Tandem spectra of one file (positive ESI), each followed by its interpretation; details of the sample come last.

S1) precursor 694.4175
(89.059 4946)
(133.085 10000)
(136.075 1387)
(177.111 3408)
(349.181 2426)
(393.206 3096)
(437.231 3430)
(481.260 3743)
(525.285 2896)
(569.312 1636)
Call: By mass alone: 89.059 C4H9O2+. Commonly read as 89.059 (polyethylene glycol unit), though other structures fit. Formula: undetermined. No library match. Retention time: 4.2 min.

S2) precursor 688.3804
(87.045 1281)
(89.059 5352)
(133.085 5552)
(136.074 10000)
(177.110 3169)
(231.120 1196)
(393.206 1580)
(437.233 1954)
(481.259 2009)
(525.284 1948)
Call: By mass alone: 89.059 C4H9O2+, 87.045 C4H7O2+. Commonly read as 89.059 (polyethylene glycol unit), though other structures fit. Formula: undetermined. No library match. Retention time: 4.2 min.

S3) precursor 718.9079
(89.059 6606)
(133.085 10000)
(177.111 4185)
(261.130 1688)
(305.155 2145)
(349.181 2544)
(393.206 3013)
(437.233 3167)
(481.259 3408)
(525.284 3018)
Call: By mass alone: 89.059 C4H9O2+. Commonly read as 89.059 (polyethylene glycol unit), though other structures fit. Formula: undetermined. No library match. Retention time: 4.2 min.

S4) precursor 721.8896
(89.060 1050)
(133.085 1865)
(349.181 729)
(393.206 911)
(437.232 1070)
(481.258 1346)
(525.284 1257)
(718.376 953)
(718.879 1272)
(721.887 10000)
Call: By mass alone: 89.060 C4H9O2+. Commonly read as 89.060 (polyethylene glycol unit), though other structures fit. Formula: undetermined. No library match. Retention time: 4.2 min.

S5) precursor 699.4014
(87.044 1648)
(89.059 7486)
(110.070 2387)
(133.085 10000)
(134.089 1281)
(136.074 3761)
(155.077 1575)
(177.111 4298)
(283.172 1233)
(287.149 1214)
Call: By mass alone: 89.059 C4H9O2+, 87.044 C4H7O2+. Commonly read as 89.059 (polyethylene glycol unit), though other structures fit. Formula: undetermined. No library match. Retention time: 4.2 min.

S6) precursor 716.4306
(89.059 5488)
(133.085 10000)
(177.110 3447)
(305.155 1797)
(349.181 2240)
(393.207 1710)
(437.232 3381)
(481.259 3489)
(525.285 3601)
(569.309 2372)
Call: By mass alone: 89.059 C4H9O2+. Commonly read as 89.059 (polyethylene glycol unit), though other structures fit. Formula: undetermined. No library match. Retention time: 4.2 min.

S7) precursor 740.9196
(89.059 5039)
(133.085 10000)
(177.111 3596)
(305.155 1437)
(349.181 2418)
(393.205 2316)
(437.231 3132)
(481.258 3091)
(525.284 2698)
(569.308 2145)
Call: By mass alone: 89.059 C4H9O2+. Commonly read as 89.059 (polyethylene glycol unit), though other structures fit. Formula: undetermined. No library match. Retention time: 4.2 min.

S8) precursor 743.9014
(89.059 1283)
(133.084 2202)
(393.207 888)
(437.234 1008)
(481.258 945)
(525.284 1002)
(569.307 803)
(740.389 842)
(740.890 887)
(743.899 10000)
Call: By mass alone: 89.059 C4H9O2+. Commonly read as 89.059 (polyethylene glycol unit), though other structures fit. Formula: undetermined. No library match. Retention time: 4.2 min.

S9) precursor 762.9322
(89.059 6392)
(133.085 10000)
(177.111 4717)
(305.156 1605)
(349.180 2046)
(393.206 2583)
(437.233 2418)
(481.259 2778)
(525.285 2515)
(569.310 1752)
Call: By mass alone: 89.059 C4H9O2+. Commonly read as 89.059 (polyethylene glycol unit), though other structures fit. Formula: undetermined. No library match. Retention time: 4.2 min.

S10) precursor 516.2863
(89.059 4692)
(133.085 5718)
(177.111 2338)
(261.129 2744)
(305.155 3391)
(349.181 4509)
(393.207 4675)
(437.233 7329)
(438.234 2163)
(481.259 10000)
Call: By mass alone: 89.059 C4H9O2+. Commonly read as 89.059 (polyethylene glycol unit), though other structures fit. Formula: undetermined. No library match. Retention time: 4.2 min.

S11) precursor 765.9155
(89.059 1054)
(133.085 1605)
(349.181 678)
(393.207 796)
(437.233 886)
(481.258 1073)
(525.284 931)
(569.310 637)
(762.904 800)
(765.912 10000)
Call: By mass alone: 89.059 C4H9O2+. Commonly read as 89.059 (polyethylene glycol unit), though other structures fit. Formula: undetermined. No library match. Retention time: 4.2 min.

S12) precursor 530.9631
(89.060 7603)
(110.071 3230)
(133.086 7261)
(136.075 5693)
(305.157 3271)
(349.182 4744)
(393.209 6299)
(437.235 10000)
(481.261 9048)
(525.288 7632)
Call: By mass alone: 89.060 C4H9O2+. Commonly read as 89.060 (polyethylene glycol unit), though other structures fit. Formula: undetermined. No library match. Retention time: 4.3 min.

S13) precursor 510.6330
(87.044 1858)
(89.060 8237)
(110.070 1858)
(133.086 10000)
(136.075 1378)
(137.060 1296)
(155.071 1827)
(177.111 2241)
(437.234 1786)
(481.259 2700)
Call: By mass alone: 89.060 C4H9O2+, 87.044 C4H7O2+. Commonly read as 89.060 (polyethylene glycol unit), though other structures fit. Formula: undetermined. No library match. Retention time: 4.3 min.

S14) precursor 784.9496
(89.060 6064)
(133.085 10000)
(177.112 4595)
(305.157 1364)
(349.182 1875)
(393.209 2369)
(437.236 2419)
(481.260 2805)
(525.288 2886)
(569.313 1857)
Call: By mass alone: 89.060 C4H9O2+. Commonly read as 89.060 (polyethylene glycol unit), though other structures fit. Formula: undetermined. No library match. Retention time: 4.3 min.

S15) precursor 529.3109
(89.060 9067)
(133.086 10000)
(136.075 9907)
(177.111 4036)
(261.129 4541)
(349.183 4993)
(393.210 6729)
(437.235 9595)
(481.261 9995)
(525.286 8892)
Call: By mass alone: 89.060 C4H9O2+. Commonly read as 89.060 (polyethylene glycol unit), though other structures fit. Formula: undetermined. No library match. Retention time: 4.3 min.

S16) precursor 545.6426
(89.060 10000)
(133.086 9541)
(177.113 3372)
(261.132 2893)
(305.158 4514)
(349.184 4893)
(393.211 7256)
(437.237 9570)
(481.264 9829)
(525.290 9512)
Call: By mass alone: 89.060 C4H9O2+. Commonly read as 89.060 (polyethylene glycol unit), though other structures fit. Formula: undetermined. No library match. Retention time: 4.3 min.

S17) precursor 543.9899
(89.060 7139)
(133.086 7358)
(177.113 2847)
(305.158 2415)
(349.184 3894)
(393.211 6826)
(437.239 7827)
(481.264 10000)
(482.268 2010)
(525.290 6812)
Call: By mass alone: 89.060 C4H9O2+. Commonly read as 89.060 (polyethylene glycol unit), though other structures fit. Formula: undetermined. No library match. Retention time: 4.3 min.

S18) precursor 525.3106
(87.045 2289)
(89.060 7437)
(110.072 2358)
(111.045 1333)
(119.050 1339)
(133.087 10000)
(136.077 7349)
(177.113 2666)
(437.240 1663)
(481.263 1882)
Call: By mass alone: 89.060 C4H9O2+, 87.045 C4H7O2+. Commonly read as 89.060 (polyethylene glycol unit), though other structures fit. Formula: undetermined. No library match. Retention time: 4.3 min.

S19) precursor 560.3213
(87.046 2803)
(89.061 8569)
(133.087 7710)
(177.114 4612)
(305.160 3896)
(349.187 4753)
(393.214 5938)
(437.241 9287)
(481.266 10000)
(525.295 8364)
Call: By mass alone: 89.061 C4H9O2+, 87.046 C4H7O2+. Commonly read as 89.061 (polyethylene glycol unit), though other structures fit. Formula: undetermined. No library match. Retention time: 4.3 min.

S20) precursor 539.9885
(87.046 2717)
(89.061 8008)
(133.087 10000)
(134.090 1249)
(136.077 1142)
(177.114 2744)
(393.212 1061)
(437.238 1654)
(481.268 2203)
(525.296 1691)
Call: By mass alone: 89.061 C4H9O2+, 87.046 C4H7O2+. Commonly read as 89.061 (polyethylene glycol unit), though other structures fit. Formula: undetermined. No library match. Retention time: 4.3 min.

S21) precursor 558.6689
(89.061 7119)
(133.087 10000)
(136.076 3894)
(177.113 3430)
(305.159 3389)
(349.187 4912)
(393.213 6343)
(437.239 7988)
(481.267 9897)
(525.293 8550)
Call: By mass alone: 89.061 C4H9O2+. Commonly read as 89.061 (polyethylene glycol unit), though other structures fit. Formula: undetermined. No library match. Retention time: 4.3 min.

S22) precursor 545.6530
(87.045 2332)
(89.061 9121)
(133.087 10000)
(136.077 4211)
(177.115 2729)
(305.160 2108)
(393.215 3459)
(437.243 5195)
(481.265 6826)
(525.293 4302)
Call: By mass alone: 89.061 C4H9O2+, 87.045 C4H7O2+. Commonly read as 89.061 (polyethylene glycol unit), though other structures fit. Formula: undetermined. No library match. Retention time: 4.3 min.

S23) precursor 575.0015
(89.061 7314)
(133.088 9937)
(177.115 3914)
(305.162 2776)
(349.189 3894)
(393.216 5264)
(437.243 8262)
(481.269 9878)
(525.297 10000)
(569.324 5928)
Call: By mass alone: 89.061 C4H9O2+. Commonly read as 89.061 (polyethylene glycol unit), though other structures fit. Formula: undetermined. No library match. Retention time: 4.3 min.

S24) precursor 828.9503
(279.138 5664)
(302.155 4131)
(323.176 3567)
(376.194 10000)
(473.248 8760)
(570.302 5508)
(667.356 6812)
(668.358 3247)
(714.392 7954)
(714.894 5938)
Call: Formula: undetermined. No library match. Retention time: 4.4 min.

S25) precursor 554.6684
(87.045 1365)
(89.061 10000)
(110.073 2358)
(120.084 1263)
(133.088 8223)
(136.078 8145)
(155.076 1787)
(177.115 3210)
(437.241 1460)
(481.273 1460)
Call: By mass alone: 89.061 C4H9O2+, 87.045 C4H7O2+. Commonly read as 89.061 (polyethylene glycol unit), though other structures fit. Formula: undetermined. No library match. Retention time: 4.4 min.

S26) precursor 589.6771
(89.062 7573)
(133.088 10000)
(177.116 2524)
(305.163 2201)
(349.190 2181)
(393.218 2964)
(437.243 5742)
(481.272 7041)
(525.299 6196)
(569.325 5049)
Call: By mass alone: 89.062 C4H9O2+. Commonly read as 89.062 (polyethylene glycol unit), though other structures fit. Formula: undetermined. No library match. Retention time: 4.4 min.

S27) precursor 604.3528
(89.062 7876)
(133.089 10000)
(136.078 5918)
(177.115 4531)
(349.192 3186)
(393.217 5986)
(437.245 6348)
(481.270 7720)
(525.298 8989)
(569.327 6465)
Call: By mass alone: 89.062 C4H9O2+. Commonly read as 89.062 (polyethylene glycol unit), though other structures fit. Formula: undetermined. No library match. Retention time: 4.4 min.

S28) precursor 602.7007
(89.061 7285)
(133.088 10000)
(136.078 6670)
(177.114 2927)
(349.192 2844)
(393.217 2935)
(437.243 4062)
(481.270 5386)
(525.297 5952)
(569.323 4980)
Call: By mass alone: 89.061 C4H9O2+. Commonly read as 89.061 (polyethylene glycol unit), though other structures fit. Formula: undetermined. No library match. Retention time: 4.4 min.

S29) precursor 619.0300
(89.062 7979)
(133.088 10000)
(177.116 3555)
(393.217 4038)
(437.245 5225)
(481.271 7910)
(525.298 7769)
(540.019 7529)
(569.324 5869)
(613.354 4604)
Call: By mass alone: 89.062 C4H9O2+. Commonly read as 89.062 (polyethylene glycol unit), though other structures fit. Formula: undetermined. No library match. Retention time: 4.4 min.

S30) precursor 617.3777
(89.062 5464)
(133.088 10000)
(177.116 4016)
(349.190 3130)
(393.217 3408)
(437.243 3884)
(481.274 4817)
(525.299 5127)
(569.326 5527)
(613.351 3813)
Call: Formula: undetermined. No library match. Retention time: 4.4 min.

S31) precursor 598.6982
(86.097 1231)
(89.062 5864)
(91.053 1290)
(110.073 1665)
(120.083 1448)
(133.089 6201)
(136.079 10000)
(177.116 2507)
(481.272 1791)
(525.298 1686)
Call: By mass alone: 89.062 C4H9O2+, 86.097 C5H12N+. Commonly read as 89.062 (polyethylene glycol unit), though other structures fit. Formula: undetermined. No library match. Retention time: 4.4 min.

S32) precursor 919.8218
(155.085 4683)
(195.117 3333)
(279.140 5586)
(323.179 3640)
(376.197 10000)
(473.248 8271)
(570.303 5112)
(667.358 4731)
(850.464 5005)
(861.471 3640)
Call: Formula: undetermined. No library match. Retention time: 4.5 min.

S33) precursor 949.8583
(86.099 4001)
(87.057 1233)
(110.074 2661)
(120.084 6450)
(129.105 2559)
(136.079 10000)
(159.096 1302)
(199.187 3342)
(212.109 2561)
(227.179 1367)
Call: By mass alone: 87.057 C3H7N2O+. Formula: undetermined. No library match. Retention time: 4.8 min.

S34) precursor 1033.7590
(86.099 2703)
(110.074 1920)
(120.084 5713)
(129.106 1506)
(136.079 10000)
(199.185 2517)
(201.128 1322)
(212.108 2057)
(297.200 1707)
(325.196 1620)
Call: Formula: undetermined. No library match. Retention time: 4.9 min.

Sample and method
Organism: Homo sapiens
Mass spectrometer: maXis
Preparation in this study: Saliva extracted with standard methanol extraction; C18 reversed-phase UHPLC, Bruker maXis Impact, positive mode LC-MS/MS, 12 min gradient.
This injection: time: time point 9; material: saliva; extract: methanol
Study: SEED - Saliva Metabolomics
